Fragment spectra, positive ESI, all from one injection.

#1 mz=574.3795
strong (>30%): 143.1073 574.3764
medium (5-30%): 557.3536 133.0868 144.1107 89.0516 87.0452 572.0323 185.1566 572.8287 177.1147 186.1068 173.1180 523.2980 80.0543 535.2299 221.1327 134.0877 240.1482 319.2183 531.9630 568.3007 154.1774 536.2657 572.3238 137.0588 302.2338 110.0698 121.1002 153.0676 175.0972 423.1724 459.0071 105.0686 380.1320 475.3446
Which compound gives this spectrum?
Ion formula probably C26H56NO12+. Retention time: 4.4 min.
Assigned peaks: 574.3764 C26H56NO12+ precursor; 557.3536 C26H53O12+ (NH3 lost); 302.2338 C16H32NO4+; 221.1327 C17H17+; 175.0972 C8H15O4+; 173.1180 C9H17O3+; 143.1073 C8H15O2+; 137.0588 C8H9O2+; 121.1002 C9H13+

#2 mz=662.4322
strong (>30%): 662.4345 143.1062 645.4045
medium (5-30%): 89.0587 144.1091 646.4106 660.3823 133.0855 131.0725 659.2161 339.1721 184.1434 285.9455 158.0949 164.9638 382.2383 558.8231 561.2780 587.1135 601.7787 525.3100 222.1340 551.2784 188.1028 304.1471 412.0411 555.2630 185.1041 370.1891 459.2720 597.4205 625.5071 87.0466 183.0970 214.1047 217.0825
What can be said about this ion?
Ion formula C30H64NO14+; adduct and structure open. A better scan would help confirm this. Retention time: 4.4 min.
Assigned peaks: 662.4345 C30H64NO14+ precursor; 645.4045 C30H61O14+ (NH3 lost); 222.1340 C9H20NO5+; 143.1062 C8H15O2+; 131.0725 C9H9N+•; 89.0587 C4H9O2+

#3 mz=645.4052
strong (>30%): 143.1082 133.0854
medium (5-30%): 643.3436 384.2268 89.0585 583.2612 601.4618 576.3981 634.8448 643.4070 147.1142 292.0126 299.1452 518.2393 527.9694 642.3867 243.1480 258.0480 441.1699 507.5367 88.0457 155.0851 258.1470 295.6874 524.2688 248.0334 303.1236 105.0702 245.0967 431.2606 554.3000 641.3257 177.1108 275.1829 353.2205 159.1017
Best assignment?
Ion formula C30H61O14+; adduct and structure open. A better scan would help confirm this. Retention time: 4.4 min.

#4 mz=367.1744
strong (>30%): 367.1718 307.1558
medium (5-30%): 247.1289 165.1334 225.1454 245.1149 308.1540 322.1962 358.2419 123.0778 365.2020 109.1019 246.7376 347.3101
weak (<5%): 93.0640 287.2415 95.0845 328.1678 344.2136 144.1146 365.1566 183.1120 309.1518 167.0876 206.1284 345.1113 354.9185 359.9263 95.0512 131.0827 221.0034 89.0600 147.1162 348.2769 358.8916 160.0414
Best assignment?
Ion formula probably C17H28NaO7+. A better scan would help confirm this. Retention time: 4.4 min.

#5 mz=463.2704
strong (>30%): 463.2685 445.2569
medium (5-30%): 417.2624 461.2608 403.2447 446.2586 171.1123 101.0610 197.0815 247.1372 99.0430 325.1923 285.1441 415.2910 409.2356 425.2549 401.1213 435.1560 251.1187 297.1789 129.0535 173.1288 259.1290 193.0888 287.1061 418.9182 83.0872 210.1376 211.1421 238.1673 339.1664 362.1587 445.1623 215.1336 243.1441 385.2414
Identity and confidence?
Ion formula probably C26H39O7+. Retention time: 4.4 min.

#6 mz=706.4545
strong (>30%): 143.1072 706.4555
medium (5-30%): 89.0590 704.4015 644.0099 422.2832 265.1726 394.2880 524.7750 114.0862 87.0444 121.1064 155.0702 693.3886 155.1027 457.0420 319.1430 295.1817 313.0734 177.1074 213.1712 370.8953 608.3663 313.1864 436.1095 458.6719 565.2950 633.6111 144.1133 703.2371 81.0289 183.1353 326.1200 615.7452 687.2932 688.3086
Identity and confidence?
By mass alone: 155.0702 C8H11O3+, 143.1072 C8H15O2+, 89.0590 C4H9O2+, 87.0444 C4H7O2+. Possible markers: 89.0590 (polyethylene glycol unit). Retention time: 4.4 min.

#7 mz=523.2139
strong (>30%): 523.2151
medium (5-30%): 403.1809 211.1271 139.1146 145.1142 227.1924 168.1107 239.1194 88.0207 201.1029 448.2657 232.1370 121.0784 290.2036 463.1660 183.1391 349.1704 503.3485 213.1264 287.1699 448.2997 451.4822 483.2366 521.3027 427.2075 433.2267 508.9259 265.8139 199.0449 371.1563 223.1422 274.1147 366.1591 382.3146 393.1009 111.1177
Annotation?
Ion formula probably C24H36NaO11+. A better scan would help confirm this. Retention time: 4.5 min.

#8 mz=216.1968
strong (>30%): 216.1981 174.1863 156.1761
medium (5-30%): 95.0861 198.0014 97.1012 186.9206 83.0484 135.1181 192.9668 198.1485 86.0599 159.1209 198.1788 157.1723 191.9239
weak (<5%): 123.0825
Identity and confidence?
Neutral losses: C2H2O to 174.1863, C2H4O2 to 156.1761. By mass alone: 97.1012 C7H13+, 86.0599 C4H8NO+. Retention time: 4.5 min.

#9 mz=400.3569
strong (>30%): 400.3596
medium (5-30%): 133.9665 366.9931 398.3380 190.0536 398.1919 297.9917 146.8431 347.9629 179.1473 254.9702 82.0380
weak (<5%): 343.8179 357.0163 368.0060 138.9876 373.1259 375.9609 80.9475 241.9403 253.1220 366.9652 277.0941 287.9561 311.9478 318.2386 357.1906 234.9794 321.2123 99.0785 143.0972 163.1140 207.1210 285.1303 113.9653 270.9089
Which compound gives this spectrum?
Ion formula C27H46NO+; adduct and structure open. A better scan would help confirm this. Retention time: 4.5 min.

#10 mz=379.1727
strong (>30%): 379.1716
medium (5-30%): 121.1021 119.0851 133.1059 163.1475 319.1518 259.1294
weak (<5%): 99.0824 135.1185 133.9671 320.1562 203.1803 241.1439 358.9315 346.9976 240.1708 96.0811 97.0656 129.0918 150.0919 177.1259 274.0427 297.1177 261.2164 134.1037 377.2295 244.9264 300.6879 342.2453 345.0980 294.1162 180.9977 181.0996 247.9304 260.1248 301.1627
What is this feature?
Ion formula C18H28NaO7+; adduct and structure open. A better scan would help confirm this. Retention time: 4.5 min.

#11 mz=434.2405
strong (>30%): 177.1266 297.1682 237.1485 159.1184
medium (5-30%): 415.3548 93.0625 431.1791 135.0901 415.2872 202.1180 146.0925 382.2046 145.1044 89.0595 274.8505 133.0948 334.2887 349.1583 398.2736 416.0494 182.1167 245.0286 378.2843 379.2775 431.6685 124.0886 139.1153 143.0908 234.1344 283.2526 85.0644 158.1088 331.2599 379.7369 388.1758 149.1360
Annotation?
Likely formula C20H32O9 ([M+NH4]+, ion C20H36NO9+). A better scan would help confirm this. Retention time: 4.6 min.
Assigned peaks: 297.1682 C16H25O5+ (C4H11NO4 lost); 237.1485 C14H21O3+ (C6H15NO6 lost); 234.1344 C10H20NO5+; 182.1167 C10H16NO2+; 177.1266 C12H17O+; 89.0595 C4H9O2+; 85.0644 C5H9O+

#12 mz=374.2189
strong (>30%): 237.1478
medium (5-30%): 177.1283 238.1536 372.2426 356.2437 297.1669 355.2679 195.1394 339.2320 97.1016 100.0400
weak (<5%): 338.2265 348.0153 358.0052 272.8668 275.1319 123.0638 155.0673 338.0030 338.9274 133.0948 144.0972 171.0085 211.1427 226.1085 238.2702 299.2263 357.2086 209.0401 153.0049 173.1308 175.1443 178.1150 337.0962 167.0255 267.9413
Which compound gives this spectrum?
Ion formula C18H32NO7+; adduct and structure open. A better scan would help confirm this. Retention time: 4.6 min.
Assigned peaks: 237.1478 C14H21O3+ (C4H11NO4 lost); 177.1283 C12H17O+ (C6H15NO6 lost); 97.1016 C7H13+

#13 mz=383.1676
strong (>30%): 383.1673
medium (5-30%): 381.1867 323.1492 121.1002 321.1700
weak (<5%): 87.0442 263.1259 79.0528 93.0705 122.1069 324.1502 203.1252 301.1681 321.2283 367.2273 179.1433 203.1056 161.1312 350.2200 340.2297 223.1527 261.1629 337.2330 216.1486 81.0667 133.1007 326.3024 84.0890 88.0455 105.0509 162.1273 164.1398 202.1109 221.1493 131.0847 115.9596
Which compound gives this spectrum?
Ion formula probably C17H28NaO8+. A better scan would help confirm this. Retention time: 4.6 min.

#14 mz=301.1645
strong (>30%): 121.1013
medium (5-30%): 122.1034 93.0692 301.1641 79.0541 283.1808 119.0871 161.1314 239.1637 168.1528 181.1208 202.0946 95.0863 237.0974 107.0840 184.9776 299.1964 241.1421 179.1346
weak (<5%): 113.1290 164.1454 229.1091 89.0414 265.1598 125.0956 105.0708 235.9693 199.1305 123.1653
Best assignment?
Likely formula C15H24O6 ([M+H]+, ion C15H25O6+). Retention time: 4.6 min.
Assigned peaks: 301.1641 C15H25O6+ precursor; 239.1637 C14H23O3+ (CH2O3 lost); 125.0956 C8H13O+ (C7H12O5 lost); 121.1013 C9H13+ (C6H12O6 lost); 95.0863 C7H11+; 93.0692 C7H9+; 79.0541 C6H7+

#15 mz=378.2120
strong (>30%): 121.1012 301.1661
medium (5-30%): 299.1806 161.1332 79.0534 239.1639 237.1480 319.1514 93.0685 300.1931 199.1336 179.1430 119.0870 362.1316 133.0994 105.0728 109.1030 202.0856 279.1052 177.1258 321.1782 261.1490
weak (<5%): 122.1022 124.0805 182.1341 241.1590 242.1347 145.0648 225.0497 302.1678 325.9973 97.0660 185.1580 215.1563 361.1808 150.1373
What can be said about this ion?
Ion formula C17H32NO8+; adduct and structure open. A better scan would help confirm this. Retention time: 4.6 min.
Assigned peaks: 261.1490 C16H21O3+ (CH11NO5 lost); 239.1639 C14H23O3+ (C3H9NO5 lost); 237.1480 C14H21O3+ (C3H11NO5 lost); 202.0856 C12H12NO2+ (C5H20O6 lost); 199.1336 C11H19O3+ (C6H13NO5 lost); 179.1430 C12H19O+ (C5H13NO7 lost); 161.1332 C12H17+; 145.0648 C10H9O+; 121.1012 C9H13+; 79.0534 C6H7+

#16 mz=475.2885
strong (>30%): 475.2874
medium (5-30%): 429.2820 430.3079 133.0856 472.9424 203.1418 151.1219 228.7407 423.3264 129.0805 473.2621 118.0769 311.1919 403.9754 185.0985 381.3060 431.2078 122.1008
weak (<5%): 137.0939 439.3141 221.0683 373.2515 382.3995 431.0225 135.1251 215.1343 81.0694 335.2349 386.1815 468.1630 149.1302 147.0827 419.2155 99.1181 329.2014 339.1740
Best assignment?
Ion formula probably C28H43O4S+. Retention time: 4.7 min.

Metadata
Sample origin: Homo sapiens
Acquired on: maXis impact HD
Study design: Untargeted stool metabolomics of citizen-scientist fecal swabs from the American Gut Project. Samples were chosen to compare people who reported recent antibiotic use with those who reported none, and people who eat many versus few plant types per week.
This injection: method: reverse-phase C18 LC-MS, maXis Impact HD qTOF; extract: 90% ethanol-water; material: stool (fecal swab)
Dataset: American Gut Phase 1 - Metabolomics
